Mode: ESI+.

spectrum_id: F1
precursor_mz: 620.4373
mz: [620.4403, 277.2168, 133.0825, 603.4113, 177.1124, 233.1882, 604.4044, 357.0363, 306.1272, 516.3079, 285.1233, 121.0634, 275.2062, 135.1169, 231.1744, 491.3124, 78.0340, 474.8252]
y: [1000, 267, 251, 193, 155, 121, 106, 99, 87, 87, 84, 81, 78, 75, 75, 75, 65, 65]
ann: ["C32H62NO10+ (precursor)", "C18H29O2+", null, "C32H59O10+ (NH3 lost)", null, null, "C31H58NO10+ (CH4 lost)", null, null, null, null, "C8H9O+", null, "C10H15+", "C16H23O+", null, null, null]
Result: Ion formula probably C32H62NO10+. (p = 0.58). Elutes at 448 s.

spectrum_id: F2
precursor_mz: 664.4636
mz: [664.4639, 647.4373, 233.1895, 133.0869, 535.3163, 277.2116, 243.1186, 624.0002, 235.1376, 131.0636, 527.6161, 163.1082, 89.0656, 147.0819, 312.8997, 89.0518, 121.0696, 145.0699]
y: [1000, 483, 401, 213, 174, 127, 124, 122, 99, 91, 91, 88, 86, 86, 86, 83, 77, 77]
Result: Ion formula probably C34H66NO11+. This scan alone may not settle the call. Elutes at 449 s.

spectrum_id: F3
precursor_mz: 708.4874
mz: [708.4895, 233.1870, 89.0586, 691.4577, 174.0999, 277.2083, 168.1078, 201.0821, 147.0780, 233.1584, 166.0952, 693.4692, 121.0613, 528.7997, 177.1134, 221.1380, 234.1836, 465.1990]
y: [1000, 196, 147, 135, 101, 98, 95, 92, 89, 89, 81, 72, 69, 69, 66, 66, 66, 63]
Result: Ion formula C36H70NO12+; adduct and structure open. This scan alone may not settle the call. Elutes at 448 s.

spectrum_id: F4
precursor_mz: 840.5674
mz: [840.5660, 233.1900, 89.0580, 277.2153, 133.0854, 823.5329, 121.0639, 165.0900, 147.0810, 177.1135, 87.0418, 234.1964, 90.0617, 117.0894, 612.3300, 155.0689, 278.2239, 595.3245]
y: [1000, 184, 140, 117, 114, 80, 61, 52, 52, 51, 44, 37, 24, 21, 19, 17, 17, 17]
ann: ["C42H82NO15+ (precursor)", null, "C4H9O2+", "C18H29O2+", "C6H13O3+", "C42H79O15+ (NH3 lost)", "C8H9O+", "C10H13O2+", "C10H11O+", null, null, null, null, "C6H13O2+", null, "C8H11O3+", null, "C28H51O13+"]
Result: Ion formula probably C42H82NO15+. (p = 0.74). Elutes at 453 s.

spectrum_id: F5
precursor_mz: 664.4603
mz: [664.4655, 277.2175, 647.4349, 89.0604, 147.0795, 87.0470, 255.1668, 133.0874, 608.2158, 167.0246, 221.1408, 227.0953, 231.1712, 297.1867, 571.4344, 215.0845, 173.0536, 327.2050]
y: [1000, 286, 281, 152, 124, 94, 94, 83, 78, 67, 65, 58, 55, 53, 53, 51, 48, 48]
ann: ["C34H66NO11+ (precursor)", "C18H29O2+", "C34H63O11+ (NH3 lost)", "C4H9O2+", "C10H11O+", null, null, null, null, null, null, null, "C16H23O+", "C13H29O7+", null, "C17H11+", null, null]
Result: Ion formula probably C34H66NO11+. This scan alone may not settle the call. (p = 0.72). Elutes at 446 s.

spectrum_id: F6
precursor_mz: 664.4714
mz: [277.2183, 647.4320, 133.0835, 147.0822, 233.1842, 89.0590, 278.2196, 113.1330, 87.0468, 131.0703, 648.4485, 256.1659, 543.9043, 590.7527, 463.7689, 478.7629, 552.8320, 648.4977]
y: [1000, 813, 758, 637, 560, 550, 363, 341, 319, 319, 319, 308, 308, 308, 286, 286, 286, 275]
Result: Fragments with one fitting formula: 113.1330 C8H17+, 89.0590 C4H9O2+. No formula scored well. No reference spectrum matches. Elutes at 448 s.

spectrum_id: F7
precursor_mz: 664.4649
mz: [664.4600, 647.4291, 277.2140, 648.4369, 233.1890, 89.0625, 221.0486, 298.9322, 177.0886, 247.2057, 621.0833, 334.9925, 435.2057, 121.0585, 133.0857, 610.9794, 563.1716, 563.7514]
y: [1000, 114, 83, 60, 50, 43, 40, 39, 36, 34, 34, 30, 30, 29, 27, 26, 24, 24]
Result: Ion formula probably C34H66NO11+. This scan alone may not settle the call. Elutes at 447 s.

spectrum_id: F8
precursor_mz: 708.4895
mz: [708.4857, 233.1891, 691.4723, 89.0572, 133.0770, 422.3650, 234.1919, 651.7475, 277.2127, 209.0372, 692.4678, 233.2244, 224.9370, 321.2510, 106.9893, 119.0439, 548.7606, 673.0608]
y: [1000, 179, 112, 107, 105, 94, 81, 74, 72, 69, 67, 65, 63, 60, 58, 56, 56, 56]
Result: Ion formula C36H70NO12+; adduct and structure open. This scan alone may not settle the call. Elutes at 449 s.

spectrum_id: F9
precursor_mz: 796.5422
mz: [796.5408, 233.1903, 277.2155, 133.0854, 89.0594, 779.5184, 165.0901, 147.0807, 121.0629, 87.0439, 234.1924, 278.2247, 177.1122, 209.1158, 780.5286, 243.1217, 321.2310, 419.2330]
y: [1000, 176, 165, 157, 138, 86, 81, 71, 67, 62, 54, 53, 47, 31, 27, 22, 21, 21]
ann: ["C40H78NO14+ (precursor)", null, "C18H29O2+", "C6H13O3+", "C4H9O2+", "C40H75O14+ (NH3 lost)", "C10H13O2+", "C10H11O+", "C8H9O+", "C4H7O2+", null, null, null, "C12H17O3+", null, "C12H19O5+", null, "C31H31O+"]
Result: Tentatively Triton X-100.13, CC(C)(C)CC(C)(C)c1ccc(OCCOCCOCCOCCOCCOCCOCCOCCOCCOCCOCCOCCOCCO)cc1 or a related isomer (C40H74O14, [M+NH4]+). (p = 0.52). Elutes at 451 s.
Possible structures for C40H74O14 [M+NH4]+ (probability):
  Triton X-100.13, CC(C)(C)CC(C)(C)c1ccc(OCCOCCOCCOCCOCCOCCOCCOCCOCCOCCOCCOCCOCCO)cc1: 33%
  CCCCCCCCc1ccc(OCCOCCOCCOCCOCCOCCOCCOCCOCCOCCOCCOCCOCCO)cc1: 11%
  not listed: 56%

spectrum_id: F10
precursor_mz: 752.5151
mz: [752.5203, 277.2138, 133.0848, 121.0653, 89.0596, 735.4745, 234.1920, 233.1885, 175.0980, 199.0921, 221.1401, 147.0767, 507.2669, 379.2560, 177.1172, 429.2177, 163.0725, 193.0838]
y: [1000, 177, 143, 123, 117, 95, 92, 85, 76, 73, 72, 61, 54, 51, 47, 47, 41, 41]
ann: ["C38H74NO13+ (precursor)", "C18H29O2+", "C6H13O3+", "C8H9O+", "C4H9O2+", null, null, null, null, null, null, null, null, null, null, null, null, "C11H13O3+"]
Result: Ion formula probably C38H74NO13+. (p = 0.58). Elutes at 450 s.

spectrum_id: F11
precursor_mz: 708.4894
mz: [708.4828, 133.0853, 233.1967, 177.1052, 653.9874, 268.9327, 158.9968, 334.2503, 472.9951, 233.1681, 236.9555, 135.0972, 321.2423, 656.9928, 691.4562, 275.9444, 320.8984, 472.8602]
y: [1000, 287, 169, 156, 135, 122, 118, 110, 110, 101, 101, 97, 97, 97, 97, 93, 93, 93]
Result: Ion formula C36H70NO12+; adduct and structure open. This scan alone may not settle the call. Elutes at 446 s.

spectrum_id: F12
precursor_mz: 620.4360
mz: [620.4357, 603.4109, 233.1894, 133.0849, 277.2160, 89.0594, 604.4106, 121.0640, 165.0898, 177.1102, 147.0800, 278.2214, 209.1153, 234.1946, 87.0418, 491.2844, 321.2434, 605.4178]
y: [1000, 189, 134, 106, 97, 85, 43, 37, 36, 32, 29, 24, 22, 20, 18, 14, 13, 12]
ann: ["C32H62NO10+ (precursor)", "C32H59O10+ (NH3 lost)", null, "C6H13O3+", "C18H29O2+", "C4H9O2+", null, "C8H9O+", "C10H13O2+", null, "C10H11O+", null, "C12H17O3+", null, null, "C24H43O10+", null, null]
Result: [M+NH4]+ of C32H58O10; best candidate, uncertain: Igepal CA, CC(C)(C)CC(C)(C)c1ccc(OCCOCCOCCOCCOCCOCCOCCOCCOCCO)cc1. Class: Benzene and substituted derivatives. (p = 0.59). Elutes at 453 s.
Possible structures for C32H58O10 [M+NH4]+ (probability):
  Igepal CA, CC(C)(C)CC(C)(C)c1ccc(OCCOCCOCCOCCOCCOCCOCCOCCOCCO)cc1: 59%
  CCCCCCCCc1ccc(OCCOCCOCCOCCOCCOCCOCCOCCOCCO)cc1: 13%
  not listed: 28%

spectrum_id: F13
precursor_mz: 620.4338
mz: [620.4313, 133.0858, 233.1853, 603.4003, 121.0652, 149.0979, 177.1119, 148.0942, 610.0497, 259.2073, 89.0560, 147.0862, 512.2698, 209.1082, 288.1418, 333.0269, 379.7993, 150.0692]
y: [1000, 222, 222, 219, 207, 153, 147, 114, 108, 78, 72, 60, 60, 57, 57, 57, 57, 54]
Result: Ion formula probably C32H62NO10+. This scan alone may not settle the call. Elutes at 447 s.

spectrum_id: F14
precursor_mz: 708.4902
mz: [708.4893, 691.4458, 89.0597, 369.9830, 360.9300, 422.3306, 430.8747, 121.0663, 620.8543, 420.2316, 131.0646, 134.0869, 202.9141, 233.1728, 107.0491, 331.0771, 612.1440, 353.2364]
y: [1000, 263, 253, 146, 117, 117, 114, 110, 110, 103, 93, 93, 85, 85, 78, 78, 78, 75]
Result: Ion formula C36H70NO12+; adduct and structure open. This scan alone may not settle the call. Elutes at 447 s.

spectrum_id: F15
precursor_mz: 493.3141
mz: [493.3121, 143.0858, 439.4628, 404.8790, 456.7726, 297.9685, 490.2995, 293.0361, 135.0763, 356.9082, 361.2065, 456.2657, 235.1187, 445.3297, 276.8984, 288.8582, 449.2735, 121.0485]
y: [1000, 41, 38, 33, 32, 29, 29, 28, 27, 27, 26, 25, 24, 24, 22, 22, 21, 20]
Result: Ion formula C26H46NaO7+; adduct and structure open. Another ion of the same compound would help confirm this. Elutes at 446 s.

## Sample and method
Organism or sample type: Citrus sinensis
Mass spectrometer: maXis 4G
This injection: material: leaf; extract: ethanol (100%)
Title: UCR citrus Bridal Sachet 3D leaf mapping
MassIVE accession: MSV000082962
